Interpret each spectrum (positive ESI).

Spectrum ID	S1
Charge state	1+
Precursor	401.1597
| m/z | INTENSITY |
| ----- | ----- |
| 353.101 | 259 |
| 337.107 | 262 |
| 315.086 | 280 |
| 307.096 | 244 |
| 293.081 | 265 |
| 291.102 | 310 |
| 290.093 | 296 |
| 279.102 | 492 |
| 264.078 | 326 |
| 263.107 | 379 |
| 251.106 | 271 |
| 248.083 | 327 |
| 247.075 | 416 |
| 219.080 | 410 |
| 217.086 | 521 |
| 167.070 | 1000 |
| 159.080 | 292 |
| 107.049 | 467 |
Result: Ion formula C22H25O7+; adduct and structure open. Elutes at 6.4 min.
Assigned peaks: 107.049 C7H7O+; 159.080 C11H11O+; 167.070 C9H11O3+; 217.086 C13H13O3+ (loss of C9H12O4); 219.080 C16H11O+ (loss of C6H14O6); 248.083 C17H12O2+•; 251.106 C17H15O2+ (loss of C5H10O5); 263.107 C18H15O2+ (loss of C4H10O5); 264.078 C17H12O3+•; 290.093 C19H14O3+•; 291.102 C19H15O3+ (loss of C3H10O4); 307.096 C19H15O4+ (loss of C3H10O3); 315.086 C17H15O6+ (loss of C5H10O); 337.107 C20H17O5+ (loss of C2H8O2); 353.101 C20H17O6+ (loss of C2H8O)
Chance of each structure: 30% syringaresinol, COc1cc(C2OCC3C(c4cc(OC)c(O)c(OC)c4)OCC23)cc(OC)c1O as [M+H-H2O]+; 6% C=C1C(=C)C(c2cc(OC)c(O)c(OC)c2)OC1c1cc(OC)c(O)c(OC)c1 as [M+H]+; 64% none of these

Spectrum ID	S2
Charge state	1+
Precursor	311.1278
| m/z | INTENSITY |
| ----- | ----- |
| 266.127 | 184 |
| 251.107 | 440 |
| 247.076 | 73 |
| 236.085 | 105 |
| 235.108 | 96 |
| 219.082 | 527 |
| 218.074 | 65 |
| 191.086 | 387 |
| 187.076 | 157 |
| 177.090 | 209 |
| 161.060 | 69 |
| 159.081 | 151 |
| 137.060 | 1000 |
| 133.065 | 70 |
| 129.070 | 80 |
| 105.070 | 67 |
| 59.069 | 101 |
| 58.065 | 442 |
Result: Ion formula C19H19O4+; adduct and structure open. A better scan would help confirm this. Elutes at 6.0 min.

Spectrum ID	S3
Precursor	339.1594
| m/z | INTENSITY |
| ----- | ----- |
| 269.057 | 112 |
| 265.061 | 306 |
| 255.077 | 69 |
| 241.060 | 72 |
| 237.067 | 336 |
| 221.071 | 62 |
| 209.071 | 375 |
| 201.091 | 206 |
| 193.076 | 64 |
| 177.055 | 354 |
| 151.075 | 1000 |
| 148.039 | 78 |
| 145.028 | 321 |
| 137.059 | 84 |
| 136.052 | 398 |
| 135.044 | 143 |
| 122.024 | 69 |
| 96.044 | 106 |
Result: Tentative composition C21H23O4+. Elutes at 6.0 min.
Assigned peaks: 135.044 C8H7O2+; 136.052 C8H8O2+•; 137.059 C8H9O2+; 145.028 C9H5O2+ (loss of C12H18O2); 151.075 C9H11O2+ (loss of C12H12O2); 177.055 C10H9O3+ (loss of C11H14O); 201.091 C13H13O2+ (loss of C8H10O2)

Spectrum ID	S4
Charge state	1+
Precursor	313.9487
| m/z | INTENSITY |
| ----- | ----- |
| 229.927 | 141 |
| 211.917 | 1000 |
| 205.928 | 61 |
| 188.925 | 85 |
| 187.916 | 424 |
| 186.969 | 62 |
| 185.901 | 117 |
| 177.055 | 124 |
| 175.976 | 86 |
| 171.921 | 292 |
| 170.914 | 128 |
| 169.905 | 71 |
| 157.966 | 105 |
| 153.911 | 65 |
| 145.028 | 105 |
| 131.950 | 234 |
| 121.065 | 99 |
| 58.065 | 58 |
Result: Reads as inorganic or metal-containing ion. Elutes at 6.0 min.

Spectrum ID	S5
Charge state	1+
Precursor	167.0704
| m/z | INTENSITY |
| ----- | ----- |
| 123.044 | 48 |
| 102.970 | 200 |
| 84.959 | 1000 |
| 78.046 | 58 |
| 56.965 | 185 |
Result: Tentative composition C9H11O3+. The call may need more than this one scan. Much of the strong signal is not assigned to this ion. Elutes at 6.2 min.

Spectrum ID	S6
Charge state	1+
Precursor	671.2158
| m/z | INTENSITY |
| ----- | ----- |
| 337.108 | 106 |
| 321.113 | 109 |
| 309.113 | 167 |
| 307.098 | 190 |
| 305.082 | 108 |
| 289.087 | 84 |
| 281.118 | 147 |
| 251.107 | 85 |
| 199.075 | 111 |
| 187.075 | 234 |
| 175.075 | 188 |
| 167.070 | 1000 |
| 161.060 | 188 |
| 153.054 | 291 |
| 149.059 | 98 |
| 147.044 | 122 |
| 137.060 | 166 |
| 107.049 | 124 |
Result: Fragments with one fitting formula: 167.070 C9H11O3+, 153.054 C8H9O3+, 137.060 C8H9O2+, 107.049 C7H7O+. Elutes at 6.3 min.

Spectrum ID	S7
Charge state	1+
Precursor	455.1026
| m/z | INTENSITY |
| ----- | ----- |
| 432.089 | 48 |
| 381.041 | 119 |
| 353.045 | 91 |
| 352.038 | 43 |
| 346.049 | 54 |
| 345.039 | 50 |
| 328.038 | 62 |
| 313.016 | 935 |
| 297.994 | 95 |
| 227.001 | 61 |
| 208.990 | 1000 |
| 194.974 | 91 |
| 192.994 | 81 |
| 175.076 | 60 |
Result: Formula candidates: C21H19N4O6S+, score 0.20. Elutes at 6.3 min.

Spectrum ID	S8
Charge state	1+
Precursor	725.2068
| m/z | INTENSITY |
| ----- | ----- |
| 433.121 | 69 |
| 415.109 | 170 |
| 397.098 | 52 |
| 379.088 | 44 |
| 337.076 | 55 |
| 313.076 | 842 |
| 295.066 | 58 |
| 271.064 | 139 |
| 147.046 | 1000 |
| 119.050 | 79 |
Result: C36H37O16+; most likely C36H36O16 as [M+H]+. No structure assigned. Elutes at 6.3 min.

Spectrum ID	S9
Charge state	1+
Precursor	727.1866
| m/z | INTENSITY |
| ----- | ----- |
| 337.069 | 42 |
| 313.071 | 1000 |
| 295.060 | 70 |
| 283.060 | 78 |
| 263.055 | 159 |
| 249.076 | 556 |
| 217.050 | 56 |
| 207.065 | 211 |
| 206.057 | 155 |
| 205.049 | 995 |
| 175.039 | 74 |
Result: Formula candidates: C35H35O17+, score 0.88. Top candidate: [M+H]+ of C35H34O17. Assuming C35H35O17+: assigned ions: 337.069 C19H13O6+, 313.071 C17H13O6+, 295.060 C17H11O5+, 283.060 C16H11O5+, 263.055 C13H11O6+, 249.076 C13H13O5+, 217.050 C12H9O4+, 207.065 C11H11O4+, 205.049 C11H9O4+, 175.039 C10H7O3+. Elutes at 6.0 min.

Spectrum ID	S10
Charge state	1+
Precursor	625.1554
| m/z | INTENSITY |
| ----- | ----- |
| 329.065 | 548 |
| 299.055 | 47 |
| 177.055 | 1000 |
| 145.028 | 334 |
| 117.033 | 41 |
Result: [M+H]+ of C31H28O14; a weak lead is COc1cc(C=CC(=O)OC2C(c3c(O)cc4oc(-c5ccc(O)c(O)c5)cc(=O)c4c3O)OC(CO)C(O)C2O)ccc1O or something close to it. Elutes at 6.3 min.
Assigned peaks: 117.033 C8H5O+; 145.028 C9H5O2+; 177.055 C10H9O3+; 329.065 C17H13O7+
Chance of each structure for C31H28O14 [M+H]+: 22% COc1cc(C=CC(=O)OC2C(c3c(O)cc4oc(-c5ccc(O)c(O)c5)cc(=O)c4c3O)OC(CO)C(O)C2O)ccc1O; 4% 2''-O-Feruloylorientin, COc1cc(C=CC(=O)OC2C(c3c(O)cc(O)c4c(=O)cc(-c5ccc(O)c(O)c5)oc34)OC(CO)C(O)C2O)ccc1O; 4% COc1cc(C=CC(=O)OCC2OC(c3c(O)cc4oc(-c5ccc(O)c(O)c5)cc(=O)c4c3O)C(O)C(O)C2O)ccc1O; 70% none of these

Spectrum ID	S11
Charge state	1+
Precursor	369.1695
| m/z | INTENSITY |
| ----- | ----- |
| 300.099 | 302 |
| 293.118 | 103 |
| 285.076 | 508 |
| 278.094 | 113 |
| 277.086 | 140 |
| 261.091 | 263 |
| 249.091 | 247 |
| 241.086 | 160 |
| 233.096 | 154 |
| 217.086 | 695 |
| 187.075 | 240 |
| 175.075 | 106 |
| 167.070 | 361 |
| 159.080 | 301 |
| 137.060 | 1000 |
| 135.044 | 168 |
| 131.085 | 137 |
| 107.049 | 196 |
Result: Tentative composition C22H25O5+. A better scan would help confirm this. Elutes at 6.6 min.
Assigned peaks: 107.049 C7H7O+; 131.085 C10H11+; 135.044 C8H7O2+; 137.060 C8H9O2+; 159.080 C11H11O+; 167.070 C9H11O3+; 175.075 C11H11O2+ (loss of C11H14O3); 187.075 C12H11O2+ (loss of C10H14O3); 217.086 C13H13O3+ (loss of C9H12O2); 233.096 C17H13O+ (loss of C5H12O4); 241.086 C15H13O3+ (loss of C7H12O2); 249.091 C17H13O2+ (loss of C5H12O3); 278.094 C18H14O3+•; 285.076 C16H13O5+ (loss of C6H12); 300.099 C17H16O5+•

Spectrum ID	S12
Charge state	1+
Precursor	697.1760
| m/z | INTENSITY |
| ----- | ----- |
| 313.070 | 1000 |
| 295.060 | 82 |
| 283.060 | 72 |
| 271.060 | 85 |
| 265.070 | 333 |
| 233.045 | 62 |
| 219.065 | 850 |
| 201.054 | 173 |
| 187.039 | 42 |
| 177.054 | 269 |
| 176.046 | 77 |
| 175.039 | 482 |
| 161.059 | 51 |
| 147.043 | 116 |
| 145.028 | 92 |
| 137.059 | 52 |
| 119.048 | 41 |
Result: Formula candidates: C34H33O16+, score 0.84. Top candidate: [M+H]+ of C34H32O16. Assuming C34H33O16+: fragments: 313.070 C17H13O6+, 295.060 C17H11O5+, 283.060 C16H11O5+, 271.060 C15H11O5+, 265.070 C13H13O6+, 233.045 C12H9O5+, 219.065 C12H11O4+, 201.054 C12H9O3+, 187.039 C11H7O3+, 177.054 C10H9O3+, 175.039 C10H7O3+, 161.059 C10H9O2+, 147.043 C9H7O2+, 145.028 C9H5O2+, 137.059 C8H9O2+, 119.048 C8H7O+. Elutes at 5.8 min.

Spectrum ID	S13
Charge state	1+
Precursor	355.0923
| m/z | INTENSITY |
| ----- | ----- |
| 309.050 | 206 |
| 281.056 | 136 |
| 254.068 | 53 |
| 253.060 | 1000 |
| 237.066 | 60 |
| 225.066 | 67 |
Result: Precursor loses C2H6O to 309.050. Formula candidates: C18H15N2O6+, score 0.77. Top candidate: [M+H]+ of C18H14N2O6. Assuming C18H15N2O6+: main product ions: 309.050 C16H9N2O5+, 281.056 C15H9N2O4+, 253.060 C14H9N2O3+, 237.066 C14H9N2O2+, 225.066 C13H9N2O2+. Elutes at 6.6 min.

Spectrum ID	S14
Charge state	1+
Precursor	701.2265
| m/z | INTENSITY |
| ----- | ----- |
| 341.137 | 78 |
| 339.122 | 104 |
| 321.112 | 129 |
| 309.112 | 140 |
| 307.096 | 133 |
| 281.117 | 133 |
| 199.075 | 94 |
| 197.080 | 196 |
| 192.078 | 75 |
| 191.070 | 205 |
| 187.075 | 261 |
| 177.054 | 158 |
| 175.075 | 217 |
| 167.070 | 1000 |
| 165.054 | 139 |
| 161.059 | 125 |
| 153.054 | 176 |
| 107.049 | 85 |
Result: Fragments with one fitting formula: 167.070 C9H11O3+, 153.054 C8H9O3+, 107.049 C7H7O+. Formula candidates: C31H41O18+, score 0.25. Elutes at 6.1 min.

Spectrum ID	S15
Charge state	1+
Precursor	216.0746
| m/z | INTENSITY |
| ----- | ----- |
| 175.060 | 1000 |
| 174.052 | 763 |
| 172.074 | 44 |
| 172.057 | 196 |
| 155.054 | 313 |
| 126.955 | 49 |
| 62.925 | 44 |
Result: Tentative composition C9H9F3N3+. Elutes at 6.3 min.
Assigned peaks: 155.054 C8H7F2N+•; 174.052 C8H7F3N+ (loss of CH2N2); 175.060 C8H8F3N+•
Chance of each structure for C9H8F3N3 [M+H]+: 22% 1-[6-(trifluoromethyl)-3-pyridinyl]ethylcyanamide, CC(NC#N)c1ccc(C(F)(F)F)nc1; 78% none of these

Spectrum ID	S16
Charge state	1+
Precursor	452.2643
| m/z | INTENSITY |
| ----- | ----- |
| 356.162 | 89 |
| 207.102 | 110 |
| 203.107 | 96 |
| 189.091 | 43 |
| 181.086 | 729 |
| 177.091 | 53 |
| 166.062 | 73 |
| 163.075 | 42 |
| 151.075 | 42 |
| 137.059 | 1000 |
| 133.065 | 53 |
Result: Formula candidates: C24H38NO7+, score 0.79. Assuming C24H38NO7+: fragment formulas: 207.102 C12H15O3+, 203.107 C13H15O2+, 189.091 C12H13O2+, 181.086 C10H13O3+, 177.091 C11H13O2+, 163.075 C10H11O2+, 151.075 C9H11O2+, 137.059 C8H9O2+, 133.065 C9H9O+. Elutes at 6.5 min.

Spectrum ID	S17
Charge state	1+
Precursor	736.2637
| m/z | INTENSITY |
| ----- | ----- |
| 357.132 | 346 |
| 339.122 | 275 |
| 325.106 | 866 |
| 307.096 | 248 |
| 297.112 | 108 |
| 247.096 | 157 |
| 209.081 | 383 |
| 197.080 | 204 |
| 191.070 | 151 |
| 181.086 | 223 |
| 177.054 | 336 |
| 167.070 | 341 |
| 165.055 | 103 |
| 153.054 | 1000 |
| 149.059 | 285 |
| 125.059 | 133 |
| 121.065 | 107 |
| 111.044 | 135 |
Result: Fragments with one fitting formula: 167.070 C9H11O3+, 153.054 C8H9O3+, 125.059 C7H9O2+, 121.065 C8H9O+, 111.044 C6H7O2+. Formula candidates: C31H46NO19+, score 0.34. Elutes at 6.1 min.

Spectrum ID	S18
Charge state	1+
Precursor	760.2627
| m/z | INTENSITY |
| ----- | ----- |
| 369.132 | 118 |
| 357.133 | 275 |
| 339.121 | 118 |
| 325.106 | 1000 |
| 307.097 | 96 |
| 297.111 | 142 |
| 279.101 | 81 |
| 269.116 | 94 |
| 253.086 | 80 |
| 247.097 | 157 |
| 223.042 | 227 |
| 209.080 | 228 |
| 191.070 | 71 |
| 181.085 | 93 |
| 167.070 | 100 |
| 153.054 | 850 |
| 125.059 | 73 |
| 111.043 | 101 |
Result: Fragments with one fitting formula: 153.054 C8H9O3+, 125.059 C7H9O2+, 111.043 C6H7O2+. Elutes at 5.9 min.

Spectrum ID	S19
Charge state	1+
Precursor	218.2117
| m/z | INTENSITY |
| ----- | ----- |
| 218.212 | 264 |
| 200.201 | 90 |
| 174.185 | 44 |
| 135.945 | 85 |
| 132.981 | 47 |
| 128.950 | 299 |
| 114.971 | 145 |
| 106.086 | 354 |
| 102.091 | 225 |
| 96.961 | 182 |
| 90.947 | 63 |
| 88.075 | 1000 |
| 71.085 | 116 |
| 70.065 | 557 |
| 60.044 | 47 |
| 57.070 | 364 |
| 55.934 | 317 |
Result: [M+H]+ of C12H27NO2; best candidate, uncertain: 2-[2-hydroxyethyl(octyl)amino]ethanol, CCCCCCCCN(CCO)CCO. Likely class: Organonitrogen compounds. Elutes at 5.8 min.
Assigned peaks: 57.070 C4H9+ (loss of C8H19NO2); 60.044 C2H6NO+ (loss of C10H22O); 70.065 C4H8N+ (loss of C8H20O2); 71.085 C5H11+ (loss of C7H17NO2); 88.075 C4H10NO+ (loss of C8H18O); 102.091 C5H12NO+ (loss of C7H16O); 106.086 C4H12NO2+ (loss of C8H16); 174.185 C10H24NO+ (loss of C2H4O); 200.201 C12H26NO+ (loss of H2O); 218.212 C12H28NO2+ precursor
Chance of each structure: 56% 2-[2-hydroxyethyl(octyl)amino]ethanol, CCCCCCCCN(CCO)CCO as [M+H]+; 7% Dodecanoic acid, CCCCCCCCCCCC(=O)O as [M+NH4]+; 37% none of these

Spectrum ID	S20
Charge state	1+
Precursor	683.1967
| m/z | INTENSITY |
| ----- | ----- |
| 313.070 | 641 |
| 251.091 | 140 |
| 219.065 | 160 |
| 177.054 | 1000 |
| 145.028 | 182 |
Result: Formula candidates: C34H35O15+, score 0.81. Top candidate: [M+H]+ of C34H34O15. Assuming C34H35O15+: fragment formulas: 313.070 C17H13O6+, 251.091 C13H15O5+, 219.065 C12H11O4+, 177.054 C10H9O3+, 145.028 C9H5O2+. Elutes at 5.7 min.

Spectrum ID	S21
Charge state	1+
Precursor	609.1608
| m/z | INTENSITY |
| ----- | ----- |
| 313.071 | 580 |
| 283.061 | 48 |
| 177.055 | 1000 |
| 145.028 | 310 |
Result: [M+H]+ of C31H28O13; a weak lead is Vitexin 2''-O-(E)-ferulate, COc1cc(C=CC(=O)OC2C(c3c(O)cc4oc(-c5ccc(O)cc5)cc(=O)c4c3O)OC(CO)C(O)C2O)ccc1O or something close to it. Elutes at 6.6 min.
Assigned peaks: 145.028 C9H5O2+; 177.055 C10H9O3+; 313.071 C17H13O6+
Chance of each structure for C31H28O13 [M+H]+: 26% COc1cc(C=CC(=O)OC2C(c3c(O)cc(O)c4c(=O)cc(-c5ccc(O)cc5)oc34)OC(CO)C(O)C2O)ccc1O; 7% Vitexin 2''-O-(E)-ferulate, COc1cc(C=CC(=O)OC2C(c3c(O)cc4oc(-c5ccc(O)cc5)cc(=O)c4c3O)OC(CO)C(O)C2O)ccc1O; 67% none of these

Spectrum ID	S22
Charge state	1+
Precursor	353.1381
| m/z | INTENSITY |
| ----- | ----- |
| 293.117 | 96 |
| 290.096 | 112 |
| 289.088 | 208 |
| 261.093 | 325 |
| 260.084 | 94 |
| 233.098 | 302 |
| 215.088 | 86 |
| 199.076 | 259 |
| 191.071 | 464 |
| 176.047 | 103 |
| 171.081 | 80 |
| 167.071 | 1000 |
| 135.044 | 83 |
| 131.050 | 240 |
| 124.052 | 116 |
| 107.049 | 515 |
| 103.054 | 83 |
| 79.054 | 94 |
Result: Tentative composition C21H21O5+. This ion alone may not settle the call. Elutes at 5.9 min.

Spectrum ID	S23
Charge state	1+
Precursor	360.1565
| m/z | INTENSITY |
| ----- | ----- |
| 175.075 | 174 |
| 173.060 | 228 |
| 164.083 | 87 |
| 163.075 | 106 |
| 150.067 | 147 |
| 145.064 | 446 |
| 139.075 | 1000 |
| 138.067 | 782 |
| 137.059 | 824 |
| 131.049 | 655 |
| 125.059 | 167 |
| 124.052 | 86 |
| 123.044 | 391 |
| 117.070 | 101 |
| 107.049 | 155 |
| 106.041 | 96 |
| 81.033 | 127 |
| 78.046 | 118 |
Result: Fragments with one fitting formula: 125.059 C7H9O2+, 123.044 C7H7O2+, 117.070 C9H9+, 107.049 C7H7O+, 81.033 C5H5O+. Formula candidates: C18H22N3O5+, score 0.19. Elutes at 6.4 min.

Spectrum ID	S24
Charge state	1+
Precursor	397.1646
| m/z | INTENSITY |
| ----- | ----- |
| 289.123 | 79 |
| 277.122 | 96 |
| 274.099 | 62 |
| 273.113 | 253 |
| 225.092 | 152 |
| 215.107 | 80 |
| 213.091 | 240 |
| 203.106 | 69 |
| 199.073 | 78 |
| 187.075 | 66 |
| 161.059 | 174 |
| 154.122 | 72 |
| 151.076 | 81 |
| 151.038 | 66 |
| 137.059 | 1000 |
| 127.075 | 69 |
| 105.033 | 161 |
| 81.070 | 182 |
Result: Tentative composition C21H26NaO6+. This ion alone may not settle the call. Elutes at 6.0 min.
Assigned peaks: 81.070 C6H9+; 105.033 C7H5O+; 127.075 C7H11O2+; 137.059 C8H9O2+; 151.038 C8H7O3+; 161.059 C10H9O2+; 187.075 C12H11O2+; 203.106 C13H15O2+ (loss of C8H11NaO4); 213.091 C14H13O2+ (loss of C7H13NaO4); 215.107 C14H15O2+ (loss of C7H11NaO4); 277.122 C19H17O2+ (loss of C2H9NaO4)

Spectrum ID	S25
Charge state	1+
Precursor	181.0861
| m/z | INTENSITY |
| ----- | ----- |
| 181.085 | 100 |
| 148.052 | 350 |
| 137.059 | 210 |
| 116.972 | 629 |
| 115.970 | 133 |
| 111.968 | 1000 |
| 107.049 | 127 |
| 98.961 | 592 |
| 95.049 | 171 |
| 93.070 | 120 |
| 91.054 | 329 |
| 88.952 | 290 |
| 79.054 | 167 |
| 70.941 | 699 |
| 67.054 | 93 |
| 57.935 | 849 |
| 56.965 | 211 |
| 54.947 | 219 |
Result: Tentative composition C10H13O3+. May be an in-source fragment. Much of the strong signal is not assigned to this ion. Elutes at 6.3 min.

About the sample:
Source: Piper nigrum
Preparation in this study: Plant extracts analysed by untargeted LC-MS/MS on an Orbitrap ID-X; injection volume 1 uL for samples, 10 uL for blanks.
This injection: method: Orbitrap ID-X, LC-MS/MS
Data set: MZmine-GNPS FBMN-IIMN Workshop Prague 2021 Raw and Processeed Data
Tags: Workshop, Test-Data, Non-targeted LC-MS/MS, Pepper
